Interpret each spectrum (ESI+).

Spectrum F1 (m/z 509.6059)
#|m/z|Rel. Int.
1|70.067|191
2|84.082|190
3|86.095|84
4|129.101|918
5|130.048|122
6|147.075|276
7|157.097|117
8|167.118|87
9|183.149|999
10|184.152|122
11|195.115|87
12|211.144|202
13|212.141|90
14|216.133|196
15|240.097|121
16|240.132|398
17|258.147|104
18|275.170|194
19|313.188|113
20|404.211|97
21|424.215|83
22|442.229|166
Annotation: Small ions: 167.118 C9H15N2O+, 147.075 C5H11N2O3+, 86.095 C5H12N+, 84.082 C5H10N+. Possible markers: 84.082 (lysine or pipecolate immonium). tR 3.1 min.

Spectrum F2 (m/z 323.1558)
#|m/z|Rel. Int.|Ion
1|116.069|72|C5H10NO2+
2|120.080|55|C8H10N+
3|138.051|134|
4|226.103|829|C9H17NNaO4+ (C5H7NO lost)
5|227.111|61|
6|295.166|68|
7|323.155|999|C14H24N2NaO5+ precursor
Annotation: Ion C14H24N2NaO5+, likely [M+Na]+ of C14H24N2O5; structure open. Likely class: Carboxylic acids and derivatives. (p = 0.74). tR 3.8 min.

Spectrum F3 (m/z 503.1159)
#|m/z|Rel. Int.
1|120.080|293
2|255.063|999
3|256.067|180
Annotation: No annotation. tR 3.9 min.

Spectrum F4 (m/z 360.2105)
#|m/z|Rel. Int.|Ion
1|86.096|198|C5H12N+
2|141.101|161|C7H13N2O+
3|156.100|336|C8H14NO2+
4|183.110|70|
5|201.122|999|C9H17N2O3+
6|202.125|68|
Annotation: Tentatively Asp-Leu-Ile, CCC(C)C(NC(=O)C(CC(C)C)NC(=O)C(N)CC(=O)O)C(=O)O or a related isomer (C16H29N3O6, [M+H]+). Likely class: Polypeptides. (p = 0.51). tR 3.5 min.
Chance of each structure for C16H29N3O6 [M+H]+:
0.11 Asp-Ile-Ile, CCC(C)C(NC(=O)C(NC(=O)C(N)CC(=O)O)C(C)CC)C(=O)O
0.08 Asp-Leu-Ile, CCC(C)C(NC(=O)C(CC(C)C)NC(=O)C(N)CC(=O)O)C(=O)O
0.07 Asp-Leu-Leu, CC(C)CC(NC(=O)C(CC(C)C)NC(=O)C(N)CC(=O)O)C(=O)O
0.07 Asp-Ile-Leu, CCC(C)C(NC(=O)C(N)CC(=O)O)C(=O)NC(CC(C)C)C(=O)O
0.67 something else

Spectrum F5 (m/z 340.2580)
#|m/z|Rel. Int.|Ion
1|96.080|94|C6H10N+
2|113.107|263|C6H13N2+
3|114.091|663|C6H12NO+
4|115.095|57|
5|120.081|101|C8H10N+
6|209.164|999|C12H21N2O+
7|210.166|165|
8|213.122|65|C10H17N2O3+
9|226.190|201|C12H24N3O+
10|227.174|561|C12H23N2O2+
11|228.159|127|C12H22NO3+
12|322.247|673|C18H32N3O2+ (H2O lost)
13|323.246|152|
14|340.259|698|C18H34N3O3+ precursor
Annotation: [M+H]+ of C18H33N3O3, probably O=C1CCCCCNC(=O)CCCCCNC(=O)CCCCCN1. Likely class: Lactams. (p = 0.73). tR 3.2 min.
Chance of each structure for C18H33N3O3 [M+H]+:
0.73 O=C1CCCCCNC(=O)CCCCCNC(=O)CCCCCN1
0.27 something else

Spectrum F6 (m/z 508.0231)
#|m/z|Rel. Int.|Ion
1|70.064|63|C4H8N+
2|103.054|71|C8H7+
3|120.080|999|C8H10N+
4|121.082|86|
5|157.097|40|C7H13N2O2+
6|173.052|53|
7|175.117|42|
8|185.094|48|
9|191.117|101|C11H15N2O+
10|237.133|80|
11|255.063|46|
12|255.143|91|
13|272.169|63|
14|288.081|42|
15|308.169|67|
16|468.265|68|
17|485.290|41|
Annotation: Ion formula probably C21H24Br2N3O2+. (p = 0.52). tR 3.9 min.

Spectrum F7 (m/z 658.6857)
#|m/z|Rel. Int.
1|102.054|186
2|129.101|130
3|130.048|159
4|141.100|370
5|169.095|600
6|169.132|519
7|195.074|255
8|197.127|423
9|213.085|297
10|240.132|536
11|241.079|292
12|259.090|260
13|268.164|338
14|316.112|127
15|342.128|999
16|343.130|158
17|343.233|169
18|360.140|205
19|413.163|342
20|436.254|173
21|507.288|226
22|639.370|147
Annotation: Small ions: 102.054 C4H8NO2+. tR 3.5 min.

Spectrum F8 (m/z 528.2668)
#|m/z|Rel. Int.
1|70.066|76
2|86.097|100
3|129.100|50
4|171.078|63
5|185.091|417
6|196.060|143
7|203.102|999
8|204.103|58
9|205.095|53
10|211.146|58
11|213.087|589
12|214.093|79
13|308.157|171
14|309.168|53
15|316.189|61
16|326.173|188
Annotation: Small ions: 86.097 C5H12N+, 70.066 C4H8N+. tR 3.0 min.

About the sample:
Source given for the study: food metagenome
Mass spectrometer: maXis
Preparation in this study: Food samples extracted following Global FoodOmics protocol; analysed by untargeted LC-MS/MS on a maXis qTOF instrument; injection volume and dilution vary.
Method: dilution 5x
Material: spleen 6
Project: GFOP - subsets - Qemistree
Keywords: food, global foodomics
Repository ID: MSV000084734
